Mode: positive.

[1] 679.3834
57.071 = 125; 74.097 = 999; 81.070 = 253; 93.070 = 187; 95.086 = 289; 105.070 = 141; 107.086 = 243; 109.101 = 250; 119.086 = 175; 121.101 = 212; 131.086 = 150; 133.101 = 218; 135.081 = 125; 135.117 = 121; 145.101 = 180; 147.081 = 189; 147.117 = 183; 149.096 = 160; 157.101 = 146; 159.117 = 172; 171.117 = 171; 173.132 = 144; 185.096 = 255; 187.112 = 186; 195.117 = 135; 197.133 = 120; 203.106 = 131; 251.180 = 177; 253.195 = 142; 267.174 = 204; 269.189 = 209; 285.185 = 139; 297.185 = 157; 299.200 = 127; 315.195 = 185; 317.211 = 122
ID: By mass alone: 135.081 C9H11O+, 119.086 C9H11+, 109.101 C8H13+, 107.086 C8H11+, 105.070 C8H9+, 95.086 C7H11+, 93.070 C7H9+, 81.070 C6H9+. No confident formula. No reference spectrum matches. tR 514 s.

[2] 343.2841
55.055 = 453 C4H7+; 57.034 = 403 C3H5O+; 57.071 = 619 C4H9+; 67.055 = 316 C5H7+; 69.070 = 999 C5H9+; 71.086 = 458 C5H11+; 74.097 = 145; 79.055 = 125 C6H7+; 81.070 = 635 C6H9+; 83.086 = 835 C6H11+; 85.102 = 244 C6H13+; 93.070 = 298 C7H9+; 95.086 = 623 C7H11+; 97.065 = 222 C6H9O+; 97.102 = 540 C7H13+; 107.086 = 379 C8H11+; 109.101 = 349 C8H13+; 111.081 = 188 C7H11O+; 111.117 = 163 C8H15+; 119.086 = 114 C9H11+; 121.101 = 376; 123.117 = 173; 125.096 = 160 C8H13O+; 133.101 = 144; 135.117 = 263; 137.060 = 130 C8H9O2+; 139.112 = 154 C9H15O+; 149.132 = 233 C11H17+; 163.148 = 170 C12H19+; 203.107 = 119; 267.174 = 128; 281.156 = 124; 283.168 = 109; 285.183 = 115; 299.166 = 167; 343.285 = 385 precursor
ID: Tentatively Eicosanedioic acid, O=C(O)CCCCCCCCCCCCCCCCCCC(=O)O or a related isomer (C20H38O4, [M+H]+). tR 517 s.
Ranked candidates for C20H38O4 [M+H]+: Eicosanedioic acid, O=C(O)CCCCCCCCCCCCCCCCCCC(=O)O: 42% | not listed: 58%

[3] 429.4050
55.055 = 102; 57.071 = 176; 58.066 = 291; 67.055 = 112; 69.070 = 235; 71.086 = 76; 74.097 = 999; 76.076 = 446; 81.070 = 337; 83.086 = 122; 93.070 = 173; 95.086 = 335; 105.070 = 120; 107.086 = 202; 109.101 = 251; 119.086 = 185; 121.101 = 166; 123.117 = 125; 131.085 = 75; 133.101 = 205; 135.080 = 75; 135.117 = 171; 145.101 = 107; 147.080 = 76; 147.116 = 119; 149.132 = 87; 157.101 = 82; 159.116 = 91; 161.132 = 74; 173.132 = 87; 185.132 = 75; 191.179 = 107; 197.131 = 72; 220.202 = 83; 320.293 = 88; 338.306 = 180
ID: By mass alone: 119.086 C9H11+, 109.101 C8H13+, 107.086 C8H11+, 105.070 C8H9+, 95.086 C7H11+, 93.070 C7H9+, 81.070 C6H9+, 76.076 C3H10NO+, 71.086 C5H11+, 69.070 C5H9+. No confident formula. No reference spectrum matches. tR 518 s.

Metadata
Source given for the study: environmental samples
Mass spectrometer: Q Exactive HF
Preparation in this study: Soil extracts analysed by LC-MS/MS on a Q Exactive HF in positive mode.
Setting: forest
Method: positive mode LC-MS/MS, Q Exactive HF
Material: forest soil
Study: Tuebingen Forest Soil Meta-Metabolome
